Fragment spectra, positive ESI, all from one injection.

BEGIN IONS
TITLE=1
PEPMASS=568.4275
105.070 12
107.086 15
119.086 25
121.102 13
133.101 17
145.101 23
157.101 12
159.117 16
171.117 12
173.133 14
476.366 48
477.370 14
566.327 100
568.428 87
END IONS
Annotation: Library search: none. No confident formula. By mass alone: 173.133 C13H17+, 171.117 C13H15+, 159.117 C12H15+, 157.101 C12H13+, 145.101 C11H13+, 133.101 C10H13+, 121.102 C9H13+, 119.086 C9H11+, 107.086 C8H11+, 105.070 C8H9+. Retention 16.9 min.

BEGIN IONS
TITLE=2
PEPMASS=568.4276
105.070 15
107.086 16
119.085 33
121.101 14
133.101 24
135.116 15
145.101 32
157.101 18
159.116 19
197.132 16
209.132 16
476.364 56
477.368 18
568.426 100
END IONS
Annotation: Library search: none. No confident formula. By mass alone: 159.116 C12H15+, 157.101 C12H13+, 145.101 C11H13+, 135.116 C10H15+, 133.101 C10H13+, 121.101 C9H13+, 119.085 C9H11+, 107.086 C8H11+, 105.070 C8H9+. Retention 16.7 min.

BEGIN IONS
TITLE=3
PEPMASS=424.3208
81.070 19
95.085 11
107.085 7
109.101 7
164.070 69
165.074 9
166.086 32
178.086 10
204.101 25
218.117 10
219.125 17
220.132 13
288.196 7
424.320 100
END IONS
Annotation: Ion C28H42NO2+, likely [M+H]+ of C28H41NO2; structure open. Class: Prenol lipids. Retention 16.8 min.
Peaks:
- 424.320 = precursor
- 288.196 = C18H26NO2+
- 220.132 = C13H18NO2+
- 218.117 = C13H16NO2+
- 204.101 = C12H14NO2+
- 178.086 = C10H12NO2+
- 166.086 = C9H12NO2+
- 164.070 = C9H10NO2+
- 109.101 = C8H13+
- 107.085 = C8H11+
- 95.085 = C7H11+
- 81.070 = C6H9+

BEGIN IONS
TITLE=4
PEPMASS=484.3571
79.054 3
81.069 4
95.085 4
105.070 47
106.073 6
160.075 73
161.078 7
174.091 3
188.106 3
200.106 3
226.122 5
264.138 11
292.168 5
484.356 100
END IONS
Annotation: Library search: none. Tentative formulas, best first: C34H46NO+, score 0.81. The first would be C34H45NO as [M+H]+. Assuming C34H46NO+: peaks explained: 292.168 C20H22NO+, 264.138 C18H18NO+, 226.122 C15H16NO+, 200.106 C13H14NO+, 188.106 C12H14NO+, 160.075 C10H10NO+, 105.070 C8H9+, 95.085 C7H11+, 81.069 C6H9+. Retention 16.5 min.

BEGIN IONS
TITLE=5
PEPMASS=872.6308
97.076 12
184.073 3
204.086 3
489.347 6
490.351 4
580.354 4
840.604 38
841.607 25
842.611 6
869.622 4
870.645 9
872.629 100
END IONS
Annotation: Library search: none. No confident formula. Mass differences fit CH4O to 840.604. By mass alone: 97.076 C5H9N2+. Retention 16.5 min.

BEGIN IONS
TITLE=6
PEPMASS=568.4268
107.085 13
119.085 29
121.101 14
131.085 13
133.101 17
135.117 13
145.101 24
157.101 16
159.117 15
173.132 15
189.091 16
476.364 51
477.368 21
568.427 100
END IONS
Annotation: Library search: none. Tentative formulas, best first: C36H59NO2P+, score 0.09. By mass alone: 173.132 C13H17+, 159.117 C12H15+, 157.101 C12H13+, 145.101 C11H13+, 135.117 C10H15+, 133.101 C10H13+, 131.085 C10H11+, 121.101 C9H13+, 119.085 C9H11+, 107.085 C8H11+. Retention 16.6 min.

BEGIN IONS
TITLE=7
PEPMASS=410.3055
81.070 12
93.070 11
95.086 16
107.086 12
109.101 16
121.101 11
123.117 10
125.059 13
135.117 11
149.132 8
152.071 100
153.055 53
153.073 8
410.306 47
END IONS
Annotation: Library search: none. No confident formula. By mass alone: 149.132 C11H17+, 135.117 C10H15+, 123.117 C9H15+, 121.101 C9H13+, 109.101 C8H13+, 107.086 C8H11+, 95.086 C7H11+, 93.070 C7H9+, 81.070 C6H9+. Retention 16.6 min.

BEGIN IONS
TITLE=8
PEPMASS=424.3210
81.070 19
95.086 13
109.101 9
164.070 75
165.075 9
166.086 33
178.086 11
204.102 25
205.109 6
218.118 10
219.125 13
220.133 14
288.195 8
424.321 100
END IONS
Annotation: Ion C28H42NO2+, likely [M+H]+ of C28H41NO2; structure open. Retention 16.9 min.
Peaks:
- 424.321 = precursor
- 288.195 = C18H26NO2+
- 220.133 = C13H18NO2+
- 218.118 = C13H16NO2+
- 204.102 = C12H14NO2+
- 178.086 = C10H12NO2+
- 166.086 = C9H12NO2+
- 164.070 = C9H10NO2+
- 109.101 = C8H13+
- 95.086 = C7H11+
- 81.070 = C6H9+

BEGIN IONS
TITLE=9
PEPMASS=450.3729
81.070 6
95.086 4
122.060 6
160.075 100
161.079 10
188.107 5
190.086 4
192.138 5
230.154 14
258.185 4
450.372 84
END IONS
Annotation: Best ion formula, uncertain: C31H48NO+. Retention 16.6 min.
Peaks:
- 450.372 = precursor
- 230.154 = C15H20NO+
- 192.138 = C12H18NO+
- 188.107 = C12H14NO+
- 160.075 = C10H10NO+
- 122.060 = C7H8NO+
- 81.070 = C6H9+

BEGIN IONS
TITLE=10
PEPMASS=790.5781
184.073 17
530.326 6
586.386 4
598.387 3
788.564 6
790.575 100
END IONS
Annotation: Best ion formula, uncertain: C44H82NNaO7P+. This ion alone may not settle the call. Retention 16.7 min.
Peaks:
- 790.575 = precursor
- 530.326 = C27H49NO7P+

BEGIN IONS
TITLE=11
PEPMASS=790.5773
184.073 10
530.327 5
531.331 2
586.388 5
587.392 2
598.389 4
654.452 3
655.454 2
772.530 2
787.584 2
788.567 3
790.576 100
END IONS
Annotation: Best ion formula, uncertain: C44H82NNaO7P+. This ion alone may not settle the call. Retention 16.7 min.
Peaks:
- 790.576 = precursor
- 654.452 = C36H65NO7P+
- 598.389 = C32H57NO7P+
- 586.388 = C31H57NO7P+
- 530.327 = C27H49NO7P+

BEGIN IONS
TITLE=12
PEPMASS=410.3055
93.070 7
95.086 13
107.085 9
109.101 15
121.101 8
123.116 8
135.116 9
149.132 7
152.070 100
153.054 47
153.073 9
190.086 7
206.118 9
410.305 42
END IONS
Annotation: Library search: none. No confident formula. By mass alone: 149.132 C11H17+, 135.116 C10H15+, 123.116 C9H15+, 121.101 C9H13+, 109.101 C8H13+, 107.085 C8H11+, 95.086 C7H11+, 93.070 C7H9+. Retention 16.6 min.

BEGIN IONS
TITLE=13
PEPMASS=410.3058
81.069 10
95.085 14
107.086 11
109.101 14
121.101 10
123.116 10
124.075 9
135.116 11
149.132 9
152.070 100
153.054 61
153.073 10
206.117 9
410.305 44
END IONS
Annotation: Best ion formula, uncertain: C27H40NO2+. This ion alone may not settle the call. Retention 16.7 min.
Peaks:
- 410.305 = precursor
- 206.117 = C12H16NO2+
- 152.070 = C8H10NO2+
- 149.132 = C11H17+
- 135.116 = C10H15+
- 124.075 = C7H10NO+
- 123.116 = C9H15+
- 121.101 = C9H13+
- 109.101 = C8H13+
- 107.086 = C8H11+
- 95.085 = C7H11+
- 81.069 = C6H9+

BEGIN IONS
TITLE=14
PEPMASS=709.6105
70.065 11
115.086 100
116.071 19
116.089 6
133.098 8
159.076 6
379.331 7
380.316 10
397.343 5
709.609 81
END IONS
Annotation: Best ion formula, uncertain: C42H81N2O6+. Retention 16.8 min.
Chance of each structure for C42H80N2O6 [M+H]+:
- CCCCCCCCCCCCCCCC(CC(=O)NC(CCCN)C(=O)O)OC(=O)CC(O)CCCCCCCC1CC1CCCCCC: 0.44
- not listed: 0.56
Peaks:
- 709.609 = precursor
- 397.343 = C23H45N2O3+
- 380.316 = C23H42NO3+
- 379.331 = C23H43N2O2+
- 159.076 = C6H11N2O3+
- 133.098 = C5H13N2O2+
- 116.071 = C5H10NO2+
- 115.086 = C5H11N2O+
- 70.065 = C4H8N+

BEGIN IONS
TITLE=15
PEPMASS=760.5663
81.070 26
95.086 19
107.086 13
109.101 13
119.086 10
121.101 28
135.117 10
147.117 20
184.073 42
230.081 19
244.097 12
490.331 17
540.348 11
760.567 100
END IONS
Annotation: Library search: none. No confident formula. By mass alone: 147.117 C11H15+, 135.117 C10H15+, 121.101 C9H13+, 119.086 C9H11+, 109.101 C8H13+, 107.086 C8H11+, 95.086 C7H11+, 81.070 C6H9+. Retention 16.8 min.

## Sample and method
Sample origin: Ircinia (sponge)
Preparation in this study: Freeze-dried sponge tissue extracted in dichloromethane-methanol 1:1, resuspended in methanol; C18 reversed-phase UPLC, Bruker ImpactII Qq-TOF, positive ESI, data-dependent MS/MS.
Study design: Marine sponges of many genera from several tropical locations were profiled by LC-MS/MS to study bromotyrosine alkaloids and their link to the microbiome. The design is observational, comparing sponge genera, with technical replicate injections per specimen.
Extract: dichloromethane-methanol (1:1)
Method: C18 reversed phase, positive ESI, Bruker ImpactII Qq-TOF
Material: frozen sponge tissue
Setting: Solomon Islands
Study: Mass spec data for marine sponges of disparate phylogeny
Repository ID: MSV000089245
